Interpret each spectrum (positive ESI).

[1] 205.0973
strong (>30%): 205.0975 [C11H13N2O2+ (precursor)]
medium (5-30%): 175.0866 [C10H11N2O+ (CH2O lost)]
weak (<5%): 56.0503 [C3H6N+] 103.0557 146.9615 149.0233 159.1147 187.0523 187.0865 [C11H11N2O+ (H2O lost)]
Result: Likely formula C11H12N2O2 ([M+H]+, ion C11H13N2O2+). Observed at 144 s.

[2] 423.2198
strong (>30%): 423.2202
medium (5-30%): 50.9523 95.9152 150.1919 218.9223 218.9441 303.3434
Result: Ion formula C17H36NaO10+; adduct and structure open. Another ion of the same compound would help confirm this. Observed at 156 s.

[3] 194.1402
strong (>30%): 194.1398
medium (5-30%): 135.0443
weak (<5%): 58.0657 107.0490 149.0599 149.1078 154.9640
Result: Low-mass fragments fit 149.1078 C9H13N2+. Observed at 161 s.

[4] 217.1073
strong (>30%): 83.0494 [C5H7O+] 111.0445 [C6H7O2+] 155.0702 [C8H11O3+ (C2H6O2 lost)] 173.0809 [C8H13O4+ (C2H4O lost)] 217.1066 [C10H17O5+ (precursor)]
medium (5-30%): 55.0548 [C4H7+] 67.0546 [C5H7+] 75.8801 81.0342 [C5H5O+] 83.0856 [C6H11+] 85.0651 [C5H9O+] 89.0599 [C4H9O2+] 98.0606 101.0597 [C5H9O2+] 129.0543 [C6H9O3+ (C4H8O2 lost)] 143.0865 157.1010 189.1026
weak (<5%): 90.1146
Result: Tentatively Lactone G (AA-DEG), O=C1CCCCC(=O)OCCOCCO1 (C10H16O5, [M+H]+). Observed at 164 s.
Ranked candidates for C10H16O5 [M+H]+: Lactone G (AA-DEG), O=C1CCCCC(=O)OCCOCCO1, p=0.60 | something else, p=0.40

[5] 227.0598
strong (>30%): 61.0113 [C2H5S+]
medium (5-30%): 140.0462 [C5H6N3O2+ (C3H5NS lost)] 181.0487 218.0367
weak (<5%): 143.0606 216.1136 221.9052 227.0590 [C8H11N4O2S+ (precursor)]
Result: Best ion formula, uncertain: C8H11N4O2S+. Another ion of the same compound would help confirm this. Observed at 184 s.

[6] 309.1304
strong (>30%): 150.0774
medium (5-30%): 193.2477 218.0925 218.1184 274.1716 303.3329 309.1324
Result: Low-mass fragments fit 150.0774 C6H8N5+. Tentative formulas, best first: C12H17N6O4+, score 0.16. Observed at 186 s.

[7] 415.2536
strong (>30%): 89.0602 [C4H9O2+ (piece *CCOCCO)] 133.0861 [C6H13O3+ (piece *CCOCCOCCO)]
medium (5-30%): 74.0972 272.1384 303.3212
Result: Likely Nonaethylene glycol, OCCOCCOCCOCCOCCOCCOCCOCCOCCO (C18H38O10, [M+H]+). Observed at 187 s.
Ranked candidates for C18H38O10 [M+H]+: Nonaethylene glycol, OCCOCCOCCOCCOCCOCCOCCOCCOCCO, p=0.81 | OCCOCCOCCOCC(COCCO)COCCOCCOCCO, p=0.08 | something else, p=0.11

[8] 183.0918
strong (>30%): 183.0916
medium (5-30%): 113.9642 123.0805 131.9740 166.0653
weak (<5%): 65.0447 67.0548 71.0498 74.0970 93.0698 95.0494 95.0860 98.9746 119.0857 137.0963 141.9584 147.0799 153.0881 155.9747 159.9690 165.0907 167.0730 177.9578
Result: Best ion formula, uncertain: C12H11N2+. Observed at 187 s.

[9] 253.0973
strong (>30%): 210.0914 [C14H12NO+ (HNCO lost)] 253.0973 [C15H13N2O2+ (precursor)]
medium (5-30%): 93.0703 [C7H9+] 208.0752 [C14H10NO+ (CH3NO lost)] 217.0784
weak (<5%): 134.9163 141.0540 158.7994 197.1168
Result: Tentatively 3-Hydroxycarbamazepine, NC(=O)N1c2ccccc2C=Cc2ccc(O)cc21 or a related isomer (C15H12N2O2, [M+H]+). Class: Benzazepines. Observed at 210 s.
Ranked candidates for C15H12N2O2 [M+H]+: Oxcarbazepine, NC(=O)N1c2ccccc2CC(=O)c2ccccc21, p=0.30 | NC(=O)N1C2=CC3OC3C=C2C=Cc2ccccc21, p=0.16 | 3-Hydroxycarbamazepine, NC(=O)N1c2ccccc2C=Cc2ccc(O)cc21, p=0.08 | Carbamazepine-10,11-epoxide, NC(=O)N1c2ccccc2C2OC2c2ccccc21, p=0.08 | 10-hydroxybenzo[d][1]benzazepine-5-carboxamide, NC(=O)N1C=Cc2ccc(O)cc2-c2ccccc21, p=0.07 | something else, p=0.31

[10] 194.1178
strong (>30%): 135.0442 [C8H7O2+ (C3H9N lost)] 194.1177 [C11H16NO2+ (precursor)]
medium (5-30%): 50.9934 55.0551 [C4H7+] 58.0659 [C3H8N+] 97.1012 [C7H13+ (C4H3NO2 lost)] 121.1017 [C9H13+ (C2H3NO2 lost)] 124.0759 [C7H10NO+ (C4H6O lost)] 124.1121 [C8H14N+ (C3H2O2 lost)] 138.1277 [C9H16N+ (C2O2 lost)] 149.0596 [C9H9O2+ (C2H7N lost)] 166.0321 166.1236 [C10H16NO+ (CO lost)]
Result: Best ion formula, uncertain: C11H16NO2+. Observed at 210 s.

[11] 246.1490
strong (>30%): 155.0855 [C12H11+ (C3H9NO2 lost)]
medium (5-30%): 75.9390 97.8815 125.1105 221.1786 221.2013 246.1483 [C15H20NO2+ (precursor)]
Result: Best ion formula, uncertain: C15H20NO2+. Observed at 212 s.

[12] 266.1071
strong (>30%): 182.0496 [C6H8N5S+ (piece *Nc1nc(SC)nc2nc[nH]c12)] 266.1076 [C11H16N5OS+ (precursor)]
medium (5-30%): 248.0957
weak (<5%): 59.0497 134.0463 205.0539 [C9H9N4S+ (C2H7NO lost)] 231.0695 [C11H11N4S+ (H2O + NH3 lost)]
Result: Likely CSc1nc(NCC=C(C)CO)c2[nH]cnc2n1 (C11H15N5OS, [M+H]+). Class: Imidazopyrimidines. Observed at 234 s.
Ranked candidates for C11H15N5OS [M+H]+: CSc1nc(NCC=C(C)CO)c2[nH]cnc2n1, p=0.80 | something else, p=0.20

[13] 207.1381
strong (>30%): 149.0964 [C10H13O+ (C3H6O lost)] 165.1276 [C11H17O+ (C2H2O lost)] 192.0415 207.1371 [C13H19O2+ (precursor)]
medium (5-30%): 73.0652 [C4H9O+] 88.0760 89.0605 103.1111 [C6H15O+] 105.0699 [C8H9+] 107.0857 [C8H11+] 109.0651 [C7H9O+ (C6H10O lost)] 114.0065 119.0855 [C9H11+ (C4H8O2 lost)] 121.1011 [C9H13+ (C4H6O2 lost)] 123.1168 [C9H15+ (C4H4O2 lost)] 133.1008 [C10H13+ (C3H6O2 lost)] 136.0883 137.0956 [C9H13O+ (C4H6O lost)] 147.0800 [C10H11O+ (C3H8O lost)] 147.1168 [C11H15+ (C2H4O2 lost)] 151.0757 [C9H11O2+ (C4H8 lost)] 161.1330 [C12H17+ (CH2O2 lost)] 189.0527 189.1275 [C13H17O+ (H2O lost)] 200.9015
Result: Ion formula C13H19O2+; adduct and structure open. Observed at 243 s.

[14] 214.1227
strong (>30%): 186.0911 [C12H12NO+ (C2H4 lost)] 214.1227 [C14H16NO+ (precursor)]
medium (5-30%): 141.0001 150.0374 154.1227
weak (<5%): 54.9832 88.0759 [C4H10NO+] 96.1255 158.1900
Result: Likely formula C14H15NO ([M+H]+, ion C14H16NO+). Observed at 257 s.

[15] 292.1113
strong (>30%): 102.0377 [C4H8NS+] 147.0913 [C9H11N2+] 188.1183 [C11H14N3+] 216.1131 [C12H14N3O+ (C2H4OS lost)]
medium (5-30%): 51.0183 56.0501 [C3H6N+] 61.0114 [C2H5S+] 92.9939 113.9777 141.0656 [C6H9N2O2+] 150.8443 190.0947 220.2154 233.0739 [C12H13N2OS+ (C2H5NO lost)] 264.1158 274.1459 275.7713 292.1112 [C14H18N3O2S+ (precursor)]
Result: Likely formula C14H17N3O2S ([M+H]+, ion C14H18N3O2S+). Observed at 257 s.

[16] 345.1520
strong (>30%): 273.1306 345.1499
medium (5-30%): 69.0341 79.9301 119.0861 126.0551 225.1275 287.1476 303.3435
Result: Low-mass fragments fit 126.0551 C6H8NO2+, 119.0861 C9H11+. Tentative formulas, best first: C20H25O3S+, score 0.28. Observed at 266 s.

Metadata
Source given for the study: environmental samples
MS platform: Q Exactive HF
Preparation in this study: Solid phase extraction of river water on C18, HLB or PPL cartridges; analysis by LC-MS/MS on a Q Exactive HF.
Material: river water dissolved organic matter
Extract: C18 solid phase extraction
Study: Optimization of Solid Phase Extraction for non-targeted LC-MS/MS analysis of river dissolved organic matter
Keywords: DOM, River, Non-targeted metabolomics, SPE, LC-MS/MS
